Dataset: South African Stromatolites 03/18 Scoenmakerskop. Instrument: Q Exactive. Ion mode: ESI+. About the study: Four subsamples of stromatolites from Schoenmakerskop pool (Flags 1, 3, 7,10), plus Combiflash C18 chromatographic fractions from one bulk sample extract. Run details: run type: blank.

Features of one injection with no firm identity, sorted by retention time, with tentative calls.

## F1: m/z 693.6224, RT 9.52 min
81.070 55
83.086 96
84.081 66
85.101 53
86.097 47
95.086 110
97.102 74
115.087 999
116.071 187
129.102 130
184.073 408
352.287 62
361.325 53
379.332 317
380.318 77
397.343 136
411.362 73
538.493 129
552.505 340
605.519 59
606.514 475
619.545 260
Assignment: Fragments with one fitting formula: 116.071 C5H10NO2+, 115.087 C5H11N2O+, 97.102 C7H13+, 95.086 C7H11+, 85.101 C6H13+, 84.081 C5H10N+, 83.086 C6H11+, 81.070 C6H9+. Formula: undetermined. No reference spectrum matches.

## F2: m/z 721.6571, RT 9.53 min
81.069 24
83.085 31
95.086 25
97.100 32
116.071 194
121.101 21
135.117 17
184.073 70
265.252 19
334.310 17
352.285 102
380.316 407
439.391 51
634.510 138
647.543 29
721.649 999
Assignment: Fragments with one fitting formula: 121.101 C9H13+, 116.071 C5H10NO2+, 97.100 C7H13+, 95.086 C7H11+, 83.085 C6H11+. Formula: undetermined. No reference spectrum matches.

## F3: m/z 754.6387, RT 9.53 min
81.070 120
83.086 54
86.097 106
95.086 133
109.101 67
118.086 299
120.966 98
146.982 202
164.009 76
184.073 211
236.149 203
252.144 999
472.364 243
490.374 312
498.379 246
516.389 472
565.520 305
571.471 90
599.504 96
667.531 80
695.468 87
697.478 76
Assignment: Fragments with one fitting formula: 118.086 C5H12NO2+, 109.101 C8H13+, 95.086 C7H11+, 86.097 C5H12N+, 83.086 C6H11+, 81.070 C6H9+. Formula: undetermined. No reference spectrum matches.

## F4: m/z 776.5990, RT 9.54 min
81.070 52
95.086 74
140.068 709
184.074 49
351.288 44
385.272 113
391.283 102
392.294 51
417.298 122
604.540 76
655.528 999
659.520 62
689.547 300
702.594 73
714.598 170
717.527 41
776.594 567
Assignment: Fragments with one fitting formula: 95.086 C7H11+, 81.070 C6H9+. Formula: undetermined. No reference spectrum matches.

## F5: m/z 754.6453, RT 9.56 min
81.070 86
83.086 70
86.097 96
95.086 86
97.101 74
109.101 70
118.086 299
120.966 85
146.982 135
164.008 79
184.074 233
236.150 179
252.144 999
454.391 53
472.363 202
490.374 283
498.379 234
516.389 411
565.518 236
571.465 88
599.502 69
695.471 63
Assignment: Fragments with one fitting formula: 118.086 C5H12NO2+, 109.101 C8H13+, 97.101 C7H13+, 95.086 C7H11+, 86.097 C5H12N+, 83.086 C6H11+, 81.070 C6H9+. Formula: undetermined. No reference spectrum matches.

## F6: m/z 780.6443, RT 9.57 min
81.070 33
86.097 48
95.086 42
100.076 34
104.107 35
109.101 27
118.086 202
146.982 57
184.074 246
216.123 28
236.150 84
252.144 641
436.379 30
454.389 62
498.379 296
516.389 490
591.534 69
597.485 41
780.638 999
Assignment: Fragments with one fitting formula: 118.086 C5H12NO2+, 104.107 C5H14NO+, 95.086 C7H11+, 86.097 C5H12N+, 81.070 C6H9+. Formula: undetermined. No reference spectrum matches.

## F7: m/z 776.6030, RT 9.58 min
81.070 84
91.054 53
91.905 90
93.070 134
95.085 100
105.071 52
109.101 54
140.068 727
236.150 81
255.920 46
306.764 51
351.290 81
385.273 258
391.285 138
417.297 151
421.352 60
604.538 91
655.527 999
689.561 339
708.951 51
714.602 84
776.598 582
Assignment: Fragments with one fitting formula: 109.101 C8H13+, 105.071 C8H9+, 95.085 C7H11+, 93.070 C7H9+, 91.054 C7H7+, 81.070 C6H9+. Formula: undetermined. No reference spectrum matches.

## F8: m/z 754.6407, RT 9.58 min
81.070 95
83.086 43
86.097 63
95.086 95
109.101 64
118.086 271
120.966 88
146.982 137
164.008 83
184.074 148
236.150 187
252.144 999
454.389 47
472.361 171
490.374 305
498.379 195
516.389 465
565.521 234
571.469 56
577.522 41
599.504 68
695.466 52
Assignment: Fragments with one fitting formula: 118.086 C5H12NO2+, 109.101 C8H13+, 95.086 C7H11+, 86.097 C5H12N+, 81.070 C6H9+. Formula: undetermined. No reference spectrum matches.

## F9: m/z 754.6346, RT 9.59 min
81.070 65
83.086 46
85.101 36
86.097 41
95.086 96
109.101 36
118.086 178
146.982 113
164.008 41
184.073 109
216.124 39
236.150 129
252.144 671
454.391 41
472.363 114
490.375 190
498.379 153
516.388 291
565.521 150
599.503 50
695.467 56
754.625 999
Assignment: Fragments with one fitting formula: 118.086 C5H12NO2+, 109.101 C8H13+, 95.086 C7H11+, 86.097 C5H12N+, 85.101 C6H13+, 83.086 C6H11+, 81.070 C6H9+. Formula: undetermined. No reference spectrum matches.

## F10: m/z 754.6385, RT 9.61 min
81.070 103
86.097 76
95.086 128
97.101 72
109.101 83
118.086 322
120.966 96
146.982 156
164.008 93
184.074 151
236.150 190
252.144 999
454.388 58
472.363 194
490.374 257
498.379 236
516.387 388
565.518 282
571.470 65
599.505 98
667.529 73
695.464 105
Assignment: Fragments with one fitting formula: 118.086 C5H12NO2+, 109.101 C8H13+, 97.101 C7H13+, 95.086 C7H11+, 86.097 C5H12N+, 81.070 C6H9+. Formula: undetermined. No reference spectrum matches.

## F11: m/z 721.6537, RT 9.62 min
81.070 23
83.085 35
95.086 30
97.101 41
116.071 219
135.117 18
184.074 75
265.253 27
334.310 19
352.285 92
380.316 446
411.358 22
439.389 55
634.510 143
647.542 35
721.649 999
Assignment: Fragments with one fitting formula: 116.071 C5H10NO2+, 97.101 C7H13+, 95.086 C7H11+, 83.085 C6H11+, 81.070 C6H9+. Formula: undetermined. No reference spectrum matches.

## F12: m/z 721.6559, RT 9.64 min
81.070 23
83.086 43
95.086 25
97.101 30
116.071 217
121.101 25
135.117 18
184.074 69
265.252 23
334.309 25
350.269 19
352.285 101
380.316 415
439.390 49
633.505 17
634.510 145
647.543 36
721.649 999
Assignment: Fragments with one fitting formula: 121.101 C9H13+, 116.071 C5H10NO2+, 97.101 C7H13+, 95.086 C7H11+, 83.086 C6H11+, 81.070 C6H9+. Formula: undetermined. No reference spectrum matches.

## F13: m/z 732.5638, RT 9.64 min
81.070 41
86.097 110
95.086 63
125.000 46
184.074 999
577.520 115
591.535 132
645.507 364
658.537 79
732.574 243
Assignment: Fragments with one fitting formula: 95.086 C7H11+, 86.097 C5H12N+. Formula: undetermined. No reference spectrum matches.

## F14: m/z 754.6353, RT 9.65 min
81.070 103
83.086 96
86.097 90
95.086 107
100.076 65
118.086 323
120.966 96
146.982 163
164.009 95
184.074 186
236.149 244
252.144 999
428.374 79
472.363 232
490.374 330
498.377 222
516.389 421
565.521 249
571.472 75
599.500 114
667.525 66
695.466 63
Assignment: Fragments with one fitting formula: 118.086 C5H12NO2+, 95.086 C7H11+, 86.097 C5H12N+, 83.086 C6H11+, 81.070 C6H9+. Formula: undetermined. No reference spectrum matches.

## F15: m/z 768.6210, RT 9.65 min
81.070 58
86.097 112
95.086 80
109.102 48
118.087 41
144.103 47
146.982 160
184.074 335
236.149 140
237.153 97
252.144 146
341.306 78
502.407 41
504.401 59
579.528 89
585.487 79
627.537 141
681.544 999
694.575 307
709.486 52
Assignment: Fragments with one fitting formula: 95.086 C7H11+, 86.097 C5H12N+, 81.070 C6H9+. Formula: undetermined. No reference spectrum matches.

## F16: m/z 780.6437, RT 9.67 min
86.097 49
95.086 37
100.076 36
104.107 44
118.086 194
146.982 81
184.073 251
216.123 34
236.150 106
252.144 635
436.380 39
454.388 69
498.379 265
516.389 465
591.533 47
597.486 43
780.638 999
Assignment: Fragments with one fitting formula: 118.086 C5H12NO2+, 104.107 C5H14NO+, 95.086 C7H11+, 86.097 C5H12N+. Formula: undetermined. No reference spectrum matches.

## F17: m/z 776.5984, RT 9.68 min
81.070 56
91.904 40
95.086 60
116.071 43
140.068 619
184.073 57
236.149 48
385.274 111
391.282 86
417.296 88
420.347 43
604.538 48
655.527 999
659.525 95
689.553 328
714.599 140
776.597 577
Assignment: Fragments with one fitting formula: 95.086 C7H11+, 81.070 C6H9+. Formula: undetermined. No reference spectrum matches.

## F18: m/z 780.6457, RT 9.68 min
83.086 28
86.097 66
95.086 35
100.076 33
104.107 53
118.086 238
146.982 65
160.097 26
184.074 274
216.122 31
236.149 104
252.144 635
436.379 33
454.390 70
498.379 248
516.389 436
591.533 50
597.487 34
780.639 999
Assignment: Fragments with one fitting formula: 118.086 C5H12NO2+, 104.107 C5H14NO+, 95.086 C7H11+, 86.097 C5H12N+. Formula: undetermined. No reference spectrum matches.

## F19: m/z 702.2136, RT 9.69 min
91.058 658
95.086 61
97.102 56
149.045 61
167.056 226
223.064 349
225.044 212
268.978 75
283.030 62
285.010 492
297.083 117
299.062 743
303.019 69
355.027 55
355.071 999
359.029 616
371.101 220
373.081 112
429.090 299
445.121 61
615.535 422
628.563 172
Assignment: Likely siloxane background ion.

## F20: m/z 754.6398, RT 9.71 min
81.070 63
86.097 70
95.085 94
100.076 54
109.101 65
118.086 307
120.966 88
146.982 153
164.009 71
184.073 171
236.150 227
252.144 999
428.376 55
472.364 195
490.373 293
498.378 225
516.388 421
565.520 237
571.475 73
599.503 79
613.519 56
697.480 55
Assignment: Fragments with one fitting formula: 118.086 C5H12NO2+, 109.101 C8H13+, 95.085 C7H11+, 86.097 C5H12N+, 81.070 C6H9+. Formula: undetermined. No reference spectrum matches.

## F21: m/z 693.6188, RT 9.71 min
81.070 71 C6H9+
83.086 93 C6H11+
85.101 51 C6H13+
95.086 82 C7H11+
97.101 108 C7H13+
109.101 70 C8H13+
115.087 999 C5H11N2O+
116.071 187 C5H10NO2+
129.102 142 C6H13N2O+
184.073 282 C9H12O4+•
185.077 60
352.285 71 C21H38NO3+
361.323 71 C23H41N2O+
379.332 298 C23H43N2O2+
380.318 77 C23H42NO3+
397.344 145 C23H45N2O3+
411.358 92 C24H47N2O3+
538.489 106
552.505 238
605.514 65 C38H69O5+
606.515 523 C37H68NO5+
619.546 256 C38H71N2O4+
Assignment: Ion formula probably C42H81N2O5+. A better scan would help confirm this.
Chance of each structure for C42H80N2O5 [M+H]+: CCCCCCCCC=CCCCCCCCC(=O)OC(CCCCCCCCCC)CCCCCCCC(=O)NC(CCCN)C(=O)O: 0.09; CCCCCCCCC=CCCCCCCCC(=O)OC(CCCCCCCCCCCCCCCC)CC(=O)NC(CCCN)C(=O)O (in silico): 0.04; CCCCCCCCCCCCCCCC(CC(=O)NC(CCCN)C(=O)O)OC(=O)CCCCCCCCCC1CC1CCCCCC: 0.03; other: 0.84

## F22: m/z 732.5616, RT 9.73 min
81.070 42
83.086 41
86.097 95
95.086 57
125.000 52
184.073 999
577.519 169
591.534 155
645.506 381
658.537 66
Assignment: Fragments with one fitting formula: 95.086 C7H11+, 86.097 C5H12N+. Formula: undetermined. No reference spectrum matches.
